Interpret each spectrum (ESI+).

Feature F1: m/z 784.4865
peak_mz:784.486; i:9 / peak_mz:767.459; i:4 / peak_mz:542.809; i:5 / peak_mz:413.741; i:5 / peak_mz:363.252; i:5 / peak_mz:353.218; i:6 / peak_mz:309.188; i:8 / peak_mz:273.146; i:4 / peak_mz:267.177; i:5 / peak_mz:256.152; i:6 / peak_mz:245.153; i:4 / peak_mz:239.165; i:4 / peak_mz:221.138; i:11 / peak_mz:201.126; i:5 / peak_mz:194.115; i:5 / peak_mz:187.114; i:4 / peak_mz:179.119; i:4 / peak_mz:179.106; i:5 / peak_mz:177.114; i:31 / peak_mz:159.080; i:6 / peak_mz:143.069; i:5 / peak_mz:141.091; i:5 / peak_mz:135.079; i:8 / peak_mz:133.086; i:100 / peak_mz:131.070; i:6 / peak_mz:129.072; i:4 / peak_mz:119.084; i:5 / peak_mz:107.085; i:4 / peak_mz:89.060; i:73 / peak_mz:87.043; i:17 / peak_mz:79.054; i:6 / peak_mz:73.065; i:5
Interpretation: Ion formula probably C34H74NO18+. Estimated probability 0.75. It comes off at 616 s.
Peak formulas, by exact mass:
784.486 precursor
767.459 C34H71O18+ (NH3 lost)
363.252 C22H35O4+
353.218 C16H33O8+
309.188 C14H29O7+
273.146 C17H21O3+
267.177 C12H27O6+
256.152 C13H22NO4+
245.153 C16H21O2+
239.165 C14H23O3+
221.138 C10H21O5+
201.126 C14H17O+
194.115 C11H16NO2+
179.106 C11H15O2+
159.080 C11H11O+
143.069 C7H11O3+
141.091 C8H13O2+
135.079 C9H11O+
133.086 C6H13O3+
131.070 C6H11O3+
119.084 C9H11+
107.085 C8H11+
89.060 C4H9O2+
87.043 C4H7O2+
79.054 C6H7+
73.065 C4H9O+

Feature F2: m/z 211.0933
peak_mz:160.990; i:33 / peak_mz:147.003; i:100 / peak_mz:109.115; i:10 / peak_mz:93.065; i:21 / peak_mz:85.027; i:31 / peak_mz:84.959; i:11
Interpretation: Composition C9H16NaO4+; not identified further. This ion alone may not settle the call. Much of the strong signal is not assigned to this ion. It comes off at 634 s.

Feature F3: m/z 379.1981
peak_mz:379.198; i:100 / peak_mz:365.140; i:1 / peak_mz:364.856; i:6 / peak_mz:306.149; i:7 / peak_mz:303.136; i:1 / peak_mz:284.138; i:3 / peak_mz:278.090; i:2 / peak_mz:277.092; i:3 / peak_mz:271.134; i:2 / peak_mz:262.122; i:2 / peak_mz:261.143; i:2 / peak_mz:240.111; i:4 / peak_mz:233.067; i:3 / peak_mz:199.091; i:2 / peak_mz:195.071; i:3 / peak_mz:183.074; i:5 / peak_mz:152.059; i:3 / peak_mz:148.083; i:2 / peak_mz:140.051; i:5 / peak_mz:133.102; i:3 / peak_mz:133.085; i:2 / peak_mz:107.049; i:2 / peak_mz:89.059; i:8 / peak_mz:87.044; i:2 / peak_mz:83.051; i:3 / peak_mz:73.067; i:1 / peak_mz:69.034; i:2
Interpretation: No confident formula. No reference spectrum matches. It comes off at 680 s.

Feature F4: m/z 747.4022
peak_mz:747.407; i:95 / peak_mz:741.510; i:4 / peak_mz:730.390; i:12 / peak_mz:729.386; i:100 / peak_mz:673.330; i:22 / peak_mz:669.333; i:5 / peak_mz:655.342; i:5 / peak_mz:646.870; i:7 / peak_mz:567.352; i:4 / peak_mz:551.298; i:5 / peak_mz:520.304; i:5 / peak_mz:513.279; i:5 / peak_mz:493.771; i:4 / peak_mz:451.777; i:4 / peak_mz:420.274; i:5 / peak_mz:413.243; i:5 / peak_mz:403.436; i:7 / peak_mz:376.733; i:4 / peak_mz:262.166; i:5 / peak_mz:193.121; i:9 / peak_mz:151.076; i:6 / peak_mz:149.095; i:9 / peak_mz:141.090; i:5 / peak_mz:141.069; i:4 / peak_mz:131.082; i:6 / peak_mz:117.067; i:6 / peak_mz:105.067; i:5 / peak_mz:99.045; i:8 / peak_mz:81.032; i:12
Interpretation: Neutral losses: H2O to 729.386. No confident formula. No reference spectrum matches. It comes off at 611 s.

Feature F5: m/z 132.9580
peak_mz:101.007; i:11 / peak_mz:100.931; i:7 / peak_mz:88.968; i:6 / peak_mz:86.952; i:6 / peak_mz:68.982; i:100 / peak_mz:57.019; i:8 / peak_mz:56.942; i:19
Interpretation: Likely inorganic or metal-containing ion. Estimated probability 0.80. It comes off at 632 s.

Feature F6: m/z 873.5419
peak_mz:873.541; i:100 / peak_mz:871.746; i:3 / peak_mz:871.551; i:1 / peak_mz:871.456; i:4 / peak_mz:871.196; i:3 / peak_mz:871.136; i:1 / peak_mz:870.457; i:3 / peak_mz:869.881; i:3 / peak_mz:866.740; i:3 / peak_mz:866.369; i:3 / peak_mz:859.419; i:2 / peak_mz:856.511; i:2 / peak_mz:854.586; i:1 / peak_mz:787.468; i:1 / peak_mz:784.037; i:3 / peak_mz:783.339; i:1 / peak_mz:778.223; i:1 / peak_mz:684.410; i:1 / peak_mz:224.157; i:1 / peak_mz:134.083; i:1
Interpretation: Ion formula probably C38H82NO20+. What was isolated is the M+1 isotope of that ion. It comes off at 638 s.

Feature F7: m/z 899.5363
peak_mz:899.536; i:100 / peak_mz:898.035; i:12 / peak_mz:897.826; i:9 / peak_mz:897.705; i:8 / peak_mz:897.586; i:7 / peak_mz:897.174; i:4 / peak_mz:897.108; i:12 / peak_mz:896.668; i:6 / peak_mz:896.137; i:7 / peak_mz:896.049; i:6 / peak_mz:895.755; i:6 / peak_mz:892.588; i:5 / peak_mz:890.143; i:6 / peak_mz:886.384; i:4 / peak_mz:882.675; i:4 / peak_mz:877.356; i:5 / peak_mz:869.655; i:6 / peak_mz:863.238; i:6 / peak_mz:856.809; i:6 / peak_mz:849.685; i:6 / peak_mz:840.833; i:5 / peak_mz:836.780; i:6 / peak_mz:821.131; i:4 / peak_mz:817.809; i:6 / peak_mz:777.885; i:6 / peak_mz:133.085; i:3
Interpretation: Ion formula probably C40H83O21+. This ion alone may not settle the call. It comes off at 650 s.

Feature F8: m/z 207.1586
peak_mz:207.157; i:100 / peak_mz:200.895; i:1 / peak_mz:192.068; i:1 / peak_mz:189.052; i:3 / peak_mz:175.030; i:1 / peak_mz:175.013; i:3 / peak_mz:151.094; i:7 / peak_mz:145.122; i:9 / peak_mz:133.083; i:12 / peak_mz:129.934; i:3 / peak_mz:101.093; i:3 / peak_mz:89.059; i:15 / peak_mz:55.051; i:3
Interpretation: Composition C10H23O4+; not identified further. A better scan would help confirm this. It comes off at 629 s.

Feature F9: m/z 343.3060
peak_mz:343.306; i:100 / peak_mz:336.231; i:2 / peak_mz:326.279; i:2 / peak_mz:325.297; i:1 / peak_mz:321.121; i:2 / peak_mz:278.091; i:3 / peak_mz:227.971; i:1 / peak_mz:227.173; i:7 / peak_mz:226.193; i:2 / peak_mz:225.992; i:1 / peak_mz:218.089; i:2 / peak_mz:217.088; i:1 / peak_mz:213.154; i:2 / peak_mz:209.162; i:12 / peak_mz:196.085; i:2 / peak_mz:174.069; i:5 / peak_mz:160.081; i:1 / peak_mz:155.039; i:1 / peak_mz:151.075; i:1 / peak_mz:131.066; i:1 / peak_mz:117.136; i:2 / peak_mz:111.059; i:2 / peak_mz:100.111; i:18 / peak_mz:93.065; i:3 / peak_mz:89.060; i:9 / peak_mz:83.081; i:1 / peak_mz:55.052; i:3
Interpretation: [M+H]+ of C18H38N4O2; best candidate, uncertain: N,N'-bis(6-aminohexyl)hexanediamide, NCCCCCCNC(=O)CCCCC(=O)NCCCCCCN. A better scan would help confirm this. Estimated probability 0.53. It comes off at 669 s.
Possible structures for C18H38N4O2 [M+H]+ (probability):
0.53 N,N'-bis(6-aminohexyl)hexanediamide, NCCCCCCNC(=O)CCCCC(=O)NCCCCCCN
0.47 none of these
Peak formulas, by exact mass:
343.306 precursor
326.279 C18H36N3O2+ (NH3 lost)
325.297 C18H37N4O+ (H2O lost)
227.173 C12H23N2O2+ (C6H16N2 lost)
151.075 C9H11O2+ (C9H28N4 lost)
100.111 C6H14N+
93.065 C2H9N2O2+

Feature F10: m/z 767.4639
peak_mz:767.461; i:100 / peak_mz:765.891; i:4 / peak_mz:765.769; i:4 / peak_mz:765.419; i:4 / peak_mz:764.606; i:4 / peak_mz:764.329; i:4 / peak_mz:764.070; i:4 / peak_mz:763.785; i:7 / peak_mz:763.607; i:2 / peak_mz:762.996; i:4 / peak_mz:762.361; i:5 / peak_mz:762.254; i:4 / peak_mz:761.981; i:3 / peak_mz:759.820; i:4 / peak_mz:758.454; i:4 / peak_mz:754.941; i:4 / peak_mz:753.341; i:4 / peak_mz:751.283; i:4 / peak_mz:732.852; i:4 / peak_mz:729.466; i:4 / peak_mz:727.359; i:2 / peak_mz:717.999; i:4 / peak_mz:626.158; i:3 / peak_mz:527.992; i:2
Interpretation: Ion formula probably C34H71O18+. A better scan would help confirm this. It comes off at 617 s.

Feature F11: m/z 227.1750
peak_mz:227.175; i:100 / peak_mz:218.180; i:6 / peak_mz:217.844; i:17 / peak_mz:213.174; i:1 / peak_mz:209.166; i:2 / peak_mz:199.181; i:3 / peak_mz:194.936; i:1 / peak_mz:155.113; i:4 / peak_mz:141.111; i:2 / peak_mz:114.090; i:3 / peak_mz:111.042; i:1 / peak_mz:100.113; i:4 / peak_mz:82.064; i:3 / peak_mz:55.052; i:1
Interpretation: Ion formula probably C12H23N2O2+. It comes off at 667 s.

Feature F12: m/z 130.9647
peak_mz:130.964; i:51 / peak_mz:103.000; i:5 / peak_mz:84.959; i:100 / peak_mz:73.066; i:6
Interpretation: Neutral losses: CH2O2 to 84.959. No confident formula. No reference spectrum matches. It comes off at 607 s.

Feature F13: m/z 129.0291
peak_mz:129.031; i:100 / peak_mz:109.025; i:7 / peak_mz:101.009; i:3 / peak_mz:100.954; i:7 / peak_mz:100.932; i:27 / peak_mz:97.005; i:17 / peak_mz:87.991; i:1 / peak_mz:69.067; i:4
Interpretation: Likely inorganic or metal-containing ion. A better scan would help confirm this. Estimated probability 0.60. It comes off at 633 s.

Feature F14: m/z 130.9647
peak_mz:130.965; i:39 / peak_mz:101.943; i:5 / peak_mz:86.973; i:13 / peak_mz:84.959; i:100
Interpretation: Likely inorganic or metal-containing ion. A better scan would help confirm this. Estimated probability 0.74. It comes off at 643 s.

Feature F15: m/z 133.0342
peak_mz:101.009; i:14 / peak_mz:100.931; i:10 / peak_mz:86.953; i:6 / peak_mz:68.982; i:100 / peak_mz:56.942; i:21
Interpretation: Likely magnesium adduct ion: MgC3H9O4+. Estimated probability 0.74. It comes off at 612 s.

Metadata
Organism or sample type: Mus musculus
Mass spectrometer: 6545 Q-TOF LC/MS
Health: ARDS model
Material: bronchoalveolar lavage fluid
Extract: chloroform-methanol-water (1:3:1)
Latitude and longitude as deposited: 40.00 N, 83.02 W
Treatment: LPS ARDS plus IL10 engineered EVs
Project: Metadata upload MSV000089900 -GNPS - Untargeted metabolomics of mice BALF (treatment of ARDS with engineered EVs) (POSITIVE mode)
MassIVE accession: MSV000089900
